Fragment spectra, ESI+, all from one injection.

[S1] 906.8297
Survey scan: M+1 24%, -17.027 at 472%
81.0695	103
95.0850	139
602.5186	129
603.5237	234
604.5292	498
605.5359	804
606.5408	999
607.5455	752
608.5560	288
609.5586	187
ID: By mass alone: 95.0850 C7H11+, 81.0695 C6H9+. No confident formula. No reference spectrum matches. It comes off at 15.1 min. Collision energy 27.

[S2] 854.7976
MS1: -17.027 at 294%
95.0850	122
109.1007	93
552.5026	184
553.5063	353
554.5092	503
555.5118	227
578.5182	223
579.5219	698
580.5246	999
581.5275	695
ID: By mass alone: 109.1007 C8H13+, 95.0850 C7H11+. No confident formula. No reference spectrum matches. It comes off at 15.1 min. Collision energy 27.

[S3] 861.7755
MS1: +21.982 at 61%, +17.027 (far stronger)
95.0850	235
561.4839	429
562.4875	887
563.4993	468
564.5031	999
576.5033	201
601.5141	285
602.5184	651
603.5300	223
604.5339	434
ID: Composition C54H102NO6+; not identified further. What was isolated is the M+1 isotope of that ion. It comes off at 15.1 min. Collision energy 27.

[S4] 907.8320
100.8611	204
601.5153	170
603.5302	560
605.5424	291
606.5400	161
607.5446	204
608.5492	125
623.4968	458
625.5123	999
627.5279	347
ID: No confident formula. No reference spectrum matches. The spectrum may be mixed. It comes off at 15.2 min. Collision energy 27.

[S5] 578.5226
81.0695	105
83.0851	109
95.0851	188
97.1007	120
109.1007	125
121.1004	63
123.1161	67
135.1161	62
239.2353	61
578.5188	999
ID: By mass alone: 135.1161 C10H15+, 123.1161 C9H15+, 121.1004 C9H13+, 109.1007 C8H13+, 97.1007 C7H13+, 95.0851 C7H11+, 83.0851 C6H11+, 81.0695 C6H9+. No confident formula. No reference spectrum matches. It comes off at 15.2 min. Collision energy 27.

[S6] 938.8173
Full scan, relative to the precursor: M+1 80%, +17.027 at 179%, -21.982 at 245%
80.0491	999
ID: Tentative composition C60H108NO6+. It comes off at 15.2 min. Collision energy 27.

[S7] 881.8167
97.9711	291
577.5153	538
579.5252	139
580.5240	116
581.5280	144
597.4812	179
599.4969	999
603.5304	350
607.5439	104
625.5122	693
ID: No confident formula. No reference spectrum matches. The spectrum may be mixed. It comes off at 15.2 min. Collision energy 27.

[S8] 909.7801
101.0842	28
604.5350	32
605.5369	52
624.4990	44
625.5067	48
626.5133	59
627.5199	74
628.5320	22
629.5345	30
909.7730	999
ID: Tentative composition C57H104NaO6+. What was isolated is the M+2 isotope of that ion. It comes off at 15.2 min. Collision energy 27.

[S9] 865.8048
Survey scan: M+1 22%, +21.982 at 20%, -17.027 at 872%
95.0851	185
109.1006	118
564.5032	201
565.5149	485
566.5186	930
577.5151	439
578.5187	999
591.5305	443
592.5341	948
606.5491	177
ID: Tentative composition C54H106NO6+. What was isolated is the M+1 isotope of that ion. It comes off at 15.2 min. Collision energy 27.

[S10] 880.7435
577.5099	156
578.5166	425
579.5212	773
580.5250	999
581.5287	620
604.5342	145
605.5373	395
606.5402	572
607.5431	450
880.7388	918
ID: No confident formula. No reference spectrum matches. The spectrum may be mixed. It comes off at 15.2 min. Collision energy 27.

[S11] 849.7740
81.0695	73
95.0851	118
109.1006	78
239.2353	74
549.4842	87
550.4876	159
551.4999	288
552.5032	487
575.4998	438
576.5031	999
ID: Composition C53H102NO6+; not identified further. What was isolated is the M+1 isotope of that ion. It comes off at 15.2 min. Collision energy 27.

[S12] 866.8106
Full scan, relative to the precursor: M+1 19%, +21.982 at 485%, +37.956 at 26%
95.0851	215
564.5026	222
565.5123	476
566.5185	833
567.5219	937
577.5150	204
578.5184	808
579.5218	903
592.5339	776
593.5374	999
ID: By mass alone: 95.0851 C7H11+. No confident formula. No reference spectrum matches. It comes off at 15.2 min. Collision energy 27.

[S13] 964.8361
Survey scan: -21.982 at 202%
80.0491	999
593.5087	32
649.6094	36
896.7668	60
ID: Tentative composition C62H110NO6+. This scan alone may not settle the call. It comes off at 15.2 min. Collision energy 27.
Assigned peaks: 896.7668 C57H102NO6+ loss of C5H8

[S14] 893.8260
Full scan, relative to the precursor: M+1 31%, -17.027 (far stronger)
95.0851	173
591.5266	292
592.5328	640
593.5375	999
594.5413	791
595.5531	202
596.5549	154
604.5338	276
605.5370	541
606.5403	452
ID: Composition C55H109N2O6+; not identified further. Another ion of the same compound would help confirm this. It comes off at 15.3 min. Collision energy 27.
Assigned peaks: 95.0851 C7H11+ | 591.5266 C33H71N2O6+ | 594.5413 C37H72NO4+ | 605.5370 C38H71NO4+• | 606.5403 C38H72NO4+

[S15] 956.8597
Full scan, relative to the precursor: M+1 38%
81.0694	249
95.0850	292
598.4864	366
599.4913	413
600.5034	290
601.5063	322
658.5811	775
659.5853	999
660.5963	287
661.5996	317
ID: Composition C61H114NO6+; not identified further. This scan alone may not settle the call. It comes off at 15.3 min. Collision energy 27.

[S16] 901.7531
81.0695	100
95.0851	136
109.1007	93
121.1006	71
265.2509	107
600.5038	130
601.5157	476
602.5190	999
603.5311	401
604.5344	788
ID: By mass alone: 121.1006 C9H13+, 109.1007 C8H13+, 95.0851 C7H11+, 81.0695 C6H9+. No confident formula. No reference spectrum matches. It comes off at 15.3 min. Collision energy 27.

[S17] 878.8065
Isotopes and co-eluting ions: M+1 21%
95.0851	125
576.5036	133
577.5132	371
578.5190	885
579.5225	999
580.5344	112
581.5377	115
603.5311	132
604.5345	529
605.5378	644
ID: Tentative composition C55H106NO6+. What was isolated is the M+2 isotope of that ion. It comes off at 15.3 min. Collision energy 27.

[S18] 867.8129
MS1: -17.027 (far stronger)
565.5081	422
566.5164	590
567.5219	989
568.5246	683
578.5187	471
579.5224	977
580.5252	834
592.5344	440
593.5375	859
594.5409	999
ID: No confident formula. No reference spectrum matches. It comes off at 15.3 min. Collision energy 27.

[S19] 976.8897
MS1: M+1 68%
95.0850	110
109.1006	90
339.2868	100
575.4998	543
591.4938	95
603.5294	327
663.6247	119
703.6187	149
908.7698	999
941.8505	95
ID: Tentative composition C61H118NO7+. It comes off at 15.3 min. Collision energy 27.
Assigned peaks: 95.0850 C7H11+ | 109.1006 C8H13+ | 339.2868 C21H39O3+ | 575.4998 C37H67O4+ | 591.4938 C37H67O5+ | 603.5294 C39H71O4+ | 663.6247 C43H83O4+ | 703.6187 C45H83O5+ | 941.8505 C61H113O6+ loss of H2O + NH3

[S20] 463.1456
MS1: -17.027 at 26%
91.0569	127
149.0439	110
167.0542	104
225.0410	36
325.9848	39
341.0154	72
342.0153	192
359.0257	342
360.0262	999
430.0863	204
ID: Reads as siloxane background ion. It comes off at 15.4 min. Collision energy 27.

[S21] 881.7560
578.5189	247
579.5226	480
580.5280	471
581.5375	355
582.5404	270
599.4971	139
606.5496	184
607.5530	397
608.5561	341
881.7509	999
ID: Composition C55H102NaO6+; not identified further. This scan alone may not settle the call. The spectrum may be mixed. It comes off at 15.4 min. Collision energy 27.

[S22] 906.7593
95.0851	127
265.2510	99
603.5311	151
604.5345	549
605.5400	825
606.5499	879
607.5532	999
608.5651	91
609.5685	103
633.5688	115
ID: By mass alone: 95.0851 C7H11+. No confident formula. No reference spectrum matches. The spectrum may be mixed. It comes off at 15.4 min. Collision energy 27.

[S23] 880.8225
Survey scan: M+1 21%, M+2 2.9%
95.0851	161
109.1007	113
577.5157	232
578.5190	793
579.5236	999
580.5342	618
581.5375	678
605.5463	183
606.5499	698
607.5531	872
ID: Composition C55H108NO6+; not identified further. What was isolated is the M+2 isotope of that ion. It comes off at 15.4 min. Collision energy 27.

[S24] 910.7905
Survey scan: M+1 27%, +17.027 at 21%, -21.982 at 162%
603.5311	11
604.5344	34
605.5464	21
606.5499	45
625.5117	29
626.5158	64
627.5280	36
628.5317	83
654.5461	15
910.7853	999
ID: Composition C57H106NaO6+; not identified further. What was isolated is the M+1 isotope of that ion. It comes off at 15.4 min. Collision energy 27.

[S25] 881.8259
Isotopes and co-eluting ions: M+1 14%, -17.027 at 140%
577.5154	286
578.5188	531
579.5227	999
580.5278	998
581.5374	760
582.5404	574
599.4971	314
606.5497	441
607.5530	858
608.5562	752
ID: Composition C54H109N2O6+; not identified further. Another ion of the same compound would help confirm this. It comes off at 15.4 min. Collision energy 27.

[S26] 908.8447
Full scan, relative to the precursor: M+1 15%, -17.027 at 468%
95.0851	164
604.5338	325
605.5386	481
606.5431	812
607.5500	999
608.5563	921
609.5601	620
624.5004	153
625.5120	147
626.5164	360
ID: By mass alone: 95.0851 C7H11+. No confident formula. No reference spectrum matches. It comes off at 15.4 min. Collision energy 27.

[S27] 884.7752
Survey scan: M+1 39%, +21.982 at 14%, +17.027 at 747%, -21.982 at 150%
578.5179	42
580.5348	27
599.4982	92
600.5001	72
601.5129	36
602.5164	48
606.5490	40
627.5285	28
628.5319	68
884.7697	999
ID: Composition C55H104NaO6+; not identified further. What was isolated is the M+1 isotope of that ion. It comes off at 15.4 min. Collision energy 27.

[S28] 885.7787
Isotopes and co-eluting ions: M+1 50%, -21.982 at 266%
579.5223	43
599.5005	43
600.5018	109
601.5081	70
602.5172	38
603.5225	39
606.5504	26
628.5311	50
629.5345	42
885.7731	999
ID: No confident formula. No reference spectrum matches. It comes off at 15.4 min. Collision energy 27.

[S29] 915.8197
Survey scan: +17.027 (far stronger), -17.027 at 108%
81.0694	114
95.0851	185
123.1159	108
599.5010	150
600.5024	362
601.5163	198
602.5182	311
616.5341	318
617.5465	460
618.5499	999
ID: Composition C58H108NO6+; not identified further. What was isolated is the M+1 isotope of that ion. It comes off at 15.4 min. Collision energy 27.

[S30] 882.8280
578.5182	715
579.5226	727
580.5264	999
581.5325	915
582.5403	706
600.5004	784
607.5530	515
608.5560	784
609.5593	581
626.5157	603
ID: No confident formula. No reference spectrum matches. The spectrum may be mixed. It comes off at 15.4 min. Collision energy 27.

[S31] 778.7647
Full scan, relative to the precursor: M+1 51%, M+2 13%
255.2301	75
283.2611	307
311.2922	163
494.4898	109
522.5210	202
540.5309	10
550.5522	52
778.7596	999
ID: Tentative composition C50H100NO4+. It comes off at 15.5 min. Collision energy 27.
Assigned peaks: 255.2301 C16H31O2+ | 283.2611 C18H35O2+ | 311.2922 C20H39O2+ | 494.4898 C32H64NO2+ | 522.5210 C34H68NO2+ | 550.5522 C36H72NO2+ | 778.7596 precursor

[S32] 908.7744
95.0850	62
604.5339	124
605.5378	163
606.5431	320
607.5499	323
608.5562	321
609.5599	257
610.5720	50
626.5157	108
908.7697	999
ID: Tentative composition C57H104NaO6+. What was isolated is the M+1 isotope of that ion. The spectrum may be mixed. It comes off at 15.5 min. Collision energy 27.

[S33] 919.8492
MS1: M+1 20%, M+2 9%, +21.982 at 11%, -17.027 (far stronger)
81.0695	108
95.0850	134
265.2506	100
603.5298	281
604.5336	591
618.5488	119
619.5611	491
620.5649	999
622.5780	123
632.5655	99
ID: Composition C58H112NO6+; not identified further. What was isolated is the M+1 isotope of that ion. It comes off at 15.5 min. Collision energy 27.

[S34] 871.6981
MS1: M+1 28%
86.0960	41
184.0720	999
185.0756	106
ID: [M+H]+ of PC 42:2, C50H96NO8P. What was isolated is the M+1 isotope of that ion. It comes off at 15.5 min. Collision energy 27.

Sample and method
Sample origin: Helicoverpa armigera
MS platform: Thermo Fusion Tribrid Orbitrap
Material: whole larvae
Medium: artificial diet
Treatment: artificial diet (control)
Time: mid response (12-24 h)
Method: positive mode
Sample: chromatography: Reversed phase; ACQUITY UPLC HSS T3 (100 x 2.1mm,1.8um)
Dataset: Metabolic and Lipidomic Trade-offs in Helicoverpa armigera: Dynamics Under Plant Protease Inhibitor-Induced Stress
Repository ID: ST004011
